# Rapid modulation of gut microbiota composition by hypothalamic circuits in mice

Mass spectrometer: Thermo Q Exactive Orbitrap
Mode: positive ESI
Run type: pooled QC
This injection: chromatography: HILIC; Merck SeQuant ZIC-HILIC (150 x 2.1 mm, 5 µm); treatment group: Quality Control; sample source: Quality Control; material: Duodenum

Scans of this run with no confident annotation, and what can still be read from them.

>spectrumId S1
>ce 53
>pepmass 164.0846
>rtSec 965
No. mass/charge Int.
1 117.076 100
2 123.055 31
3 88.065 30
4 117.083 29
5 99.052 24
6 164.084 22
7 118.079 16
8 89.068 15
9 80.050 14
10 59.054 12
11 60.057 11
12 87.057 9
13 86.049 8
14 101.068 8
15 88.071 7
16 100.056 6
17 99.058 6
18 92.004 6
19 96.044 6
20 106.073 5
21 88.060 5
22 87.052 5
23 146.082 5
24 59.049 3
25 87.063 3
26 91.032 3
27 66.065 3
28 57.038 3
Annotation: No confident formula. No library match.

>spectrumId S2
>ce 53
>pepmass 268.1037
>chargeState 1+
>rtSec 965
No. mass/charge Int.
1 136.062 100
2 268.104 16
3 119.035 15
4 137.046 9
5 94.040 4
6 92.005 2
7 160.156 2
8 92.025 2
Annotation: [M+H]+ of C10H13N5O4, probably Adenosine, Nc1ncnc2c1ncn2C1OC(CO)C(O)C1O. Likely class: Purine nucleosides. Estimated probability 0.84.
Peak assignments: 119.035 C5H3N4+; 136.062 C5H6N5+ protonated adenine; 137.046 C5H5N4O+; 268.104 precursor
Ranked candidates for C10H13N5O4 [M+H]+: Adenosine, Nc1ncnc2c1ncn2C1OC(CO)C(O)C1O 84%; none of these 16%

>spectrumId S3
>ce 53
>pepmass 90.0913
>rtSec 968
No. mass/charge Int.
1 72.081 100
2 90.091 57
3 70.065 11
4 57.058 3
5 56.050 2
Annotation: [M+H]+ of C4H11NO, probably Dimethylethanolamine, CN(C)CCO. Likely class: Organonitrogen compounds. Estimated probability 0.77. The spectrum may be mixed.
Peak assignments: 72.081 C4H10N+; 90.091 precursor
Ranked candidates for C4H11NO [M+H]+: Dimethylethanolamine, CN(C)CCO 77%; none of these 23%

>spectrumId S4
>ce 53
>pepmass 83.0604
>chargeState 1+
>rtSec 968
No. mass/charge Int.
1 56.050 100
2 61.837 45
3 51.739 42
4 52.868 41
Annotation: Composition C4H7N2+; not identified further. Possibly formed in the source. Much of the strong signal is not assigned to this ion.

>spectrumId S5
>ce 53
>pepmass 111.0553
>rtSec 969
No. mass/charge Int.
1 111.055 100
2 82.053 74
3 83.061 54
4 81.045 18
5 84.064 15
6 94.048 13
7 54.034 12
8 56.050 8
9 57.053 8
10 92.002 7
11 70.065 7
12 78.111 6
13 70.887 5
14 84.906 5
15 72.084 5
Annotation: [M+H]+ of C5H6N2O, probably Imidazole-4-acetaldehyde, O=CCc1c[nH]cn1. Likely class: Azoles. Estimated probability 0.80.
Peak assignments: 54.034 C3H4N+; 56.050 C3H6N+; 81.045 C4H5N2+; 83.061 C4H7N2+; 111.055 precursor
Ranked candidates for C5H6N2O [M+H]+: Imidazole-4-acetaldehyde, O=CCc1c[nH]cn1 80%; none of these 20%

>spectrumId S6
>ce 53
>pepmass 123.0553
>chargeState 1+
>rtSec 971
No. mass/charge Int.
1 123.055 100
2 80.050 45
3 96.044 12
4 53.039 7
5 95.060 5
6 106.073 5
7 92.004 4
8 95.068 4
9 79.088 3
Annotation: [M+H]+ of C6H6N2O, probably Nicotinamide, NC(=O)c1cccnc1. Estimated probability 0.88.
Peak assignments: 53.039 C4H5+; 80.050 C5H6N+; 95.060 C5H7N2+; 96.044 C5H6NO+; 123.055 precursor
Ranked candidates for C6H6N2O [M+H]+: Nicotinamide, NC(=O)c1cccnc1 88%; Isonicotinamide, NC(=O)c1ccncc1 4%; none of these 8%

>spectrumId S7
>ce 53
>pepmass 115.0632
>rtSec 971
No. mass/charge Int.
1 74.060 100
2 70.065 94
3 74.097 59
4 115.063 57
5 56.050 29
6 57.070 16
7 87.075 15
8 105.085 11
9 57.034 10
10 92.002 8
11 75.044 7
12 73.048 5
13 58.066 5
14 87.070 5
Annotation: By mass alone: 75.044 C3H7O2+, 74.060 C3H8NO+, 70.065 C4H8N+, 57.070 C4H9+, 57.034 C3H5O+, 56.050 C3H6N+. Often a marker: 70.065 (proline immonium); isomers are possible. No confident formula. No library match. The spectrum may be mixed.

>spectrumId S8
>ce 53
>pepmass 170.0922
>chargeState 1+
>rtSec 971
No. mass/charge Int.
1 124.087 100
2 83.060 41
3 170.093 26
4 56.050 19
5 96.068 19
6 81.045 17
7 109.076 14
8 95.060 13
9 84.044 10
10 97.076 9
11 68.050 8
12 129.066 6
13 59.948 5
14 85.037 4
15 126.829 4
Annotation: [M+H]+ of C7H11N3O2, probably 1-Methyl-L-histidine, Cn1cnc(CC(N)C(=O)O)c1. Likely class: Carboxylic acids and derivatives. Estimated probability 0.88.
Peak assignments: 56.050 C3H6N+; 68.050 C4H6N+; 81.045 C4H5N2+ (*c1cn(C)cn1); 83.060 C4H7N2+ (*c1cn(C)cn1); 84.044 C4H6NO+; 95.060 C5H7N2+ (*Cc1cn(C)cn1); 97.076 C5H9N2+ (*Cc1cn(C)cn1); 109.076 C6H9N2+; 124.087 C6H10N3+; 129.066 C5H9N2O2+; 170.093 precursor
Ranked candidates for C7H11N3O2 [M+H]+: 1-Methyl-L-histidine, Cn1cnc(CC(N)C(=O)O)c1 88%; none of these 12%

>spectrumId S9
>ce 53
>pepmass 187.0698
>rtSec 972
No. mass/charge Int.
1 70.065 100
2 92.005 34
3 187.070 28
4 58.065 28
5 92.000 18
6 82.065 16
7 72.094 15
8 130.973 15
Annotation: By mass alone: 82.065 C5H8N+, 70.065 C4H8N+, 58.065 C3H8N+. Often a marker: 70.065 (proline immonium); isomers are possible. No confident formula. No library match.

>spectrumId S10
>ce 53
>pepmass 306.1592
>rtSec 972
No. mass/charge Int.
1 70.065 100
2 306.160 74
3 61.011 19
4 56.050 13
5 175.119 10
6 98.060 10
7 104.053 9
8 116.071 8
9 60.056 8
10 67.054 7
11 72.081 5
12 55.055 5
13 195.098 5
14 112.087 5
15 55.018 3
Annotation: Tentatively methionylarginine, CSCCC(N)C(=O)NC(CCCNC(=N)N)C(=O)O or a related isomer (C11H23N5O3S, [M+H]+). Estimated probability 0.50.
Peak assignments: 55.055 C4H7+; 56.050 C3H6N+; 61.011 C2H5S+; 67.054 C5H7+; 70.065 C4H8N+; 72.081 C4H10N+; 98.060 C5H8NO+; 104.053 C4H10NS+; 112.087 C5H10N3+; 116.071 C5H10NO2+; 175.119 C6H15N4O2+; 306.160 precursor
Ranked candidates for C11H23N5O3S [M+H]+: methionylarginine, CSCCC(N)C(=O)NC(CCCNC(=N)N)C(=O)O 20%; Arginylmethionine, CSCCC(NC(=O)C(N)CCCNC(=N)N)C(=O)O 10%; none of these 70%

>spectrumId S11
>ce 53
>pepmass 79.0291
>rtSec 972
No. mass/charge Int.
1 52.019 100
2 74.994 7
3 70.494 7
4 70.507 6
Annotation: Ion C4H3N2+, likely [M+H]+ of C4H2N2; structure open. A better scan would help confirm this. Estimated probability 0.87.
Peak assignments: 52.019 C3H2N+
Ranked candidates for C4H2N2 [M+H]+: fumaronitrile, N#CC=CC#N 33%; none of these 67%

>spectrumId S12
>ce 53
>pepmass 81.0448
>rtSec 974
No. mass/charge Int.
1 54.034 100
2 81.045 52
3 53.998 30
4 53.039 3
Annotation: Ion C4H5N2+, likely [M+H]+ of C4H4N2; structure open. Estimated probability 0.89.
Peak assignments: 54.034 C3H4N+; 81.045 precursor
Ranked candidates: Pyrimidine, c1cncnc1 as [M+H]+ 34%; 1H-imidazol-5-ylmethanol, OCc1cnc[nH]1 as [M+H-H2O]+ 7%; Pyrazine, c1cnccn1 as [M+H]+ 3%; none of these 56%

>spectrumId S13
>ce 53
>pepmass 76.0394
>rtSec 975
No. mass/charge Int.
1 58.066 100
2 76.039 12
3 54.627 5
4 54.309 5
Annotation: Composition C2H6NO2+; not identified further. A better scan would help confirm this. Much of the strong signal is not assigned to this ion.

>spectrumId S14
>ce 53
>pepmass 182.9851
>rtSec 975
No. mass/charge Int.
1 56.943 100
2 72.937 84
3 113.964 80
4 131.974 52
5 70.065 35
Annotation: Likely inorganic or metal-containing ion. Estimated probability 0.65.

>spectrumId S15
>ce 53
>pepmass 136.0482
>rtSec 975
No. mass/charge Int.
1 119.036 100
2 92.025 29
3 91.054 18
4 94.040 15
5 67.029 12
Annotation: Composition C4H7N3NaO+; not identified further. This ion alone may not settle the call. The spectrum may be mixed.

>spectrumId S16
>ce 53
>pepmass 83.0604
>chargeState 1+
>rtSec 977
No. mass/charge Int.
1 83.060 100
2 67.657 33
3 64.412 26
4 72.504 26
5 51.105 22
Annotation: Composition C4H7N2+; not identified further. Possibly formed in the source. Much of the strong signal is not assigned to this ion.
